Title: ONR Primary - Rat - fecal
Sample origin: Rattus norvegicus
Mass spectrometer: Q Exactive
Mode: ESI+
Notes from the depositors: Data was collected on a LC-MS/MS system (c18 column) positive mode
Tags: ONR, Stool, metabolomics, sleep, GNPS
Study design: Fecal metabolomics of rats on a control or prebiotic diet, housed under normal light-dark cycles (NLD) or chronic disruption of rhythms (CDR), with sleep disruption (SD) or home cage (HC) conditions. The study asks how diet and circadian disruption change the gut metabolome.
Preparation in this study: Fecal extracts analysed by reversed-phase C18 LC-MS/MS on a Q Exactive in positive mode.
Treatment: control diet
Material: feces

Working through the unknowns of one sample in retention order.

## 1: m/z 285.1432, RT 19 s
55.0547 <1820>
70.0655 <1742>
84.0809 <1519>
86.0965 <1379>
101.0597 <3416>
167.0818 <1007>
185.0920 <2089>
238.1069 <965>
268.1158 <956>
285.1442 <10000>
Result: Best ion formula, uncertain: C13H21N2O5+.
Peak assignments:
  55.0547 C4H7+
  70.0655 C4H8N+
  84.0809 C5H10N+
  86.0965 C5H12N+
  101.0597 C5H9O2+
  167.0818 C8H11N2O2+
  185.0920 C8H13N2O3+
  238.1069 C12H16NO4+ loss of CH5NO
  285.1442 C13H21N2O5+ (precursor)

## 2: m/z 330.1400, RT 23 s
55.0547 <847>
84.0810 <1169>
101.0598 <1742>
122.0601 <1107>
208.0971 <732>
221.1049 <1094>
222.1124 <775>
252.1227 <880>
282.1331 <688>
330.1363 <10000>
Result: Fragments with one fitting formula: 101.0598 C5H9O2+, 84.0810 C5H10N+, 55.0547 C4H7+. Possible markers: 84.0810 (lysine or pipecolate immonium).

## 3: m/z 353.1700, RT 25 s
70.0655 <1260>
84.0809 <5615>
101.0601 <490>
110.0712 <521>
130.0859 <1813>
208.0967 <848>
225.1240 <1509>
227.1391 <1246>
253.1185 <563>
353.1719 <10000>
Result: Best ion formula, uncertain: C17H25N2O6+.
Peak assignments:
  70.0655 C4H8N+
  84.0809 C5H10N+
  101.0601 C5H9O2+
  130.0859 C6H12NO2+
  208.0967 C11H14NO3+
  225.1240 C11H17N2O3+
  227.1391 C11H19N2O3+
  253.1185 C12H17N2O4+
  353.1719 C17H25N2O6+ (precursor)

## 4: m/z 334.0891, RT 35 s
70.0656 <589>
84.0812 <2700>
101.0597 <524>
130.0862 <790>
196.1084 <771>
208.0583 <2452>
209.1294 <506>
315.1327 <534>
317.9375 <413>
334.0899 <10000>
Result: Fragments with one fitting formula: 84.0812 C5H10N+, 70.0656 C4H8N+. Possible markers: 84.0812 (lysine or pipecolate immonium), 70.0656 (proline immonium). Tentative formulas, best first: C12H20N3O4S2+ 0.12.

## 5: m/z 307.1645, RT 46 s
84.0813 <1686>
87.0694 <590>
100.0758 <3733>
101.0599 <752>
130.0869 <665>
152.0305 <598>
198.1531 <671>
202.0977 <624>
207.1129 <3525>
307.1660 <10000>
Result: Best ion formula, uncertain: C16H23N2O4+. This ion alone may not settle the call.
Peak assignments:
  84.0813 C5H10N+
  100.0758 C5H10NO+
  101.0599 C5H9O2+
  130.0869 C6H12NO2+
  207.1129 C11H15N2O2+
  307.1660 C16H23N2O4+ (precursor)

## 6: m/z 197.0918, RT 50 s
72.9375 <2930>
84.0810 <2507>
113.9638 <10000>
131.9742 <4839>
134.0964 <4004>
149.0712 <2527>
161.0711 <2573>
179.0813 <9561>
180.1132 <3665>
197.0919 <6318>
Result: Likely formula C9H12N2O3 ([M+H]+, ion C9H13N2O3+).

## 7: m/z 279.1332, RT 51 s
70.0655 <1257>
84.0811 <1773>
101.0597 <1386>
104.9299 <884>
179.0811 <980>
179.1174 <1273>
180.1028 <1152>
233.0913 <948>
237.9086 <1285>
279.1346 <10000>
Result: Likely formula C14H18N2O4 ([M+H]+, ion C14H19N2O4+). Class: Carboxylic acids and derivatives. A better scan would help confirm this.
Peak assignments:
  70.0655 C4H8N+
  84.0811 C5H10N+
  101.0597 C5H9O2+
  179.0811 C9H11N2O2+
  179.1174 C10H15N2O+
  180.1028 C10H14NO2+ loss of C4H5NO2
  233.0913 C12H13N2O3+ loss of C2H6O
  279.1346 C14H19N2O4+ (precursor)
Possible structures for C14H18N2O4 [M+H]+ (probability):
  NC(Cc1ccccc1)C(=O)N1CC(O)CC1C(=O)O (32%)
  something else (68%)

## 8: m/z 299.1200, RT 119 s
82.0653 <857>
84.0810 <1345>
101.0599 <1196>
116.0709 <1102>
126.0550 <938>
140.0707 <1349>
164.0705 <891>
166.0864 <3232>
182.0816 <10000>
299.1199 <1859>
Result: Fragments with one fitting formula: 140.0707 C7H10NO2+, 116.0709 C5H10NO2+, 101.0599 C5H9O2+, 84.0810 C5H10N+, 82.0653 C5H8N+.

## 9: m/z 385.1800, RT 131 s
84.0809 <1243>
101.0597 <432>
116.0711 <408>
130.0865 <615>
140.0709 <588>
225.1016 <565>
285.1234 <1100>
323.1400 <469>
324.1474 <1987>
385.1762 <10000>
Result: Fragments with one fitting formula: 140.0709 C7H10NO2+, 130.0865 C6H12NO2+, 116.0711 C5H10NO2+, 84.0809 C5H10N+. Possible markers: 84.0809 (lysine or pipecolate immonium).

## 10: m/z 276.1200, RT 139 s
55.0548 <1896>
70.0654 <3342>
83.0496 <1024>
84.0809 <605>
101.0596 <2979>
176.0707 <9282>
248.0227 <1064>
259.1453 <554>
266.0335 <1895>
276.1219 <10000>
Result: Likely formula C15H17NO4 ([M+H]+, ion C15H18NO4+).
Peak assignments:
  55.0548 C4H7+
  70.0654 C4H8N+
  83.0496 C5H7O+
  84.0809 C5H10N+
  101.0596 C5H9O2+
  176.0707 C10H10NO2+
  276.1219 C15H18NO4+ (precursor)

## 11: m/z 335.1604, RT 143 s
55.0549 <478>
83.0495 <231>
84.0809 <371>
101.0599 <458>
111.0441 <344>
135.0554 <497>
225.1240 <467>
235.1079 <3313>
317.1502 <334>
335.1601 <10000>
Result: Losses from the precursor: H2O to 317.1502. Tentative formulas, best first: C17H23N2O5+ 0.71. If right, neutral C17H22N2O5, [M+H]+. Assuming C17H23N2O5+: fragments: 317.1502 C17H21N2O4+, 235.1079 C12H15N2O3+, 225.1240 C11H17N2O3+, 135.0554 C7H7N2O+, 111.0441 C6H7O2+, 101.0599 C5H9O2+, 84.0809 C5H10N+, 83.0495 C5H7O+, 55.0549 C4H7+.

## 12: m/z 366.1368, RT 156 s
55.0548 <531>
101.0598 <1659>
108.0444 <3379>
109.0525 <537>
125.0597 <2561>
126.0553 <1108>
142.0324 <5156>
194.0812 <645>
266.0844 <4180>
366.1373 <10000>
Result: Tentative formulas, best first: C18H24NO5S+ 0.79. If right, neutral C18H23NO5S, [M+H]+. Assuming C18H24NO5S+: fragments: 266.0844 C13H16NO3S+, 194.0812 C10H12NO3+, 142.0324 C6H8NOS+, 126.0553 C6H8NO2+, 125.0597 C7H9O2+, 108.0444 C6H6NO+, 101.0598 C5H9O2+, 55.0548 C4H7+.

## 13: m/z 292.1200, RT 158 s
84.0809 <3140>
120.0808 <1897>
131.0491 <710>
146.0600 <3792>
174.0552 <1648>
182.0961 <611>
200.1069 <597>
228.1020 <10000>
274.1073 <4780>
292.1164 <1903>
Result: Fragments with one fitting formula: 120.0808 C8H10N+, 84.0809 C5H10N+. Possible markers: 120.0808 (phenylalanine immonium), 84.0809 (lysine or pipecolate immonium).

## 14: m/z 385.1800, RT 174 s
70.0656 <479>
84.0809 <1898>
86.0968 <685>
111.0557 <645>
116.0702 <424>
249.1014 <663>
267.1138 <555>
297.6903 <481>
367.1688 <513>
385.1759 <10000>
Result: Losses from the precursor: H2O to 367.1688. Fragments with one fitting formula: 116.0702 C5H10NO2+, 111.0557 C5H7N2O+, 86.0968 C5H12N+, 84.0809 C5H10N+, 70.0656 C4H8N+. Possible markers: 86.0968 (leucine or isoleucine immonium), 84.0809 (lysine or pipecolate immonium), 70.0656 (proline immonium). Tentative formulas, best first: C19H25N6OS+ 0.12.

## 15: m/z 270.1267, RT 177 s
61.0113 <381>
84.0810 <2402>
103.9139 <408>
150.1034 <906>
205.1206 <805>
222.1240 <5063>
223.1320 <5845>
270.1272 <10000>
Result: Losses from the precursor: CH4S to 222.1240. Tentative formulas, best first: C12H20N3O2S+ 0.76. If right, neutral C12H19N3O2S, [M+H]+. Assuming C12H20N3O2S+: assigned ions: 222.1240 C11H16N3O2+, 150.1034 C8H12N3+, 84.0810 C5H10N+, 61.0113 C2H5S+.
